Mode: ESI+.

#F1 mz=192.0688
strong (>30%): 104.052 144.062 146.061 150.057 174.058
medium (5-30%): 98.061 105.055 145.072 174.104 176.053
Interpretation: Mass differences fit H2O to 174.058. It comes off at 1.4 min.

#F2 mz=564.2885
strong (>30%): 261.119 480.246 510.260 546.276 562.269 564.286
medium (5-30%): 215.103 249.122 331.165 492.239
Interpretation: Mass differences fit H2O to 546.276, 3 H2O to 510.260. Formula candidates: C28H42N3O9+ (96% of fragment height). It comes off at 1.8 min.

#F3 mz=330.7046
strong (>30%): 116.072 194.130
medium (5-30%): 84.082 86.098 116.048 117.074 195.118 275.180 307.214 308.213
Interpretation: Low-mass fragments fit 116.072 C5H10NO2+, 86.098 C5H12N+, 84.082 C5H10N+. Possible markers: 86.098 (leucine or isoleucine immonium). It comes off at 3.4 min.

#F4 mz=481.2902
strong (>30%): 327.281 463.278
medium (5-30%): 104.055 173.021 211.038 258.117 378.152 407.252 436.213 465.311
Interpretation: Tentatively the lipid LPG 17:0 (C23H47O9P, [M+H-H2O]+). This ion alone may not settle the call. Confidence 0.56. It comes off at 6.3 min.
Assigned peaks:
  m/z 463.278 C23H44O7P+
  m/z 407.252 C20H40O6P+

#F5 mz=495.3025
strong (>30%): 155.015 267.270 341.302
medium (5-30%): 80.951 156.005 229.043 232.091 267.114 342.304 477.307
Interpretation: Ion formula probably C24H48O8P+. This ion alone may not settle the call. Confidence 0.50. It comes off at 6.7 min.
Assigned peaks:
  m/z 341.302 C21H41O3+
  m/z 267.270 C18H35O+

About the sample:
Organism: Staphylococcus pettenkoferi
MS platform: maXis
Material: bacterial culture supernatant extract
Medium: Tryptic Soy Broth
Extract: methanol
Setting: healthy human skin isolate
Data set: Staphylococcus healthy skin isolates
Accession: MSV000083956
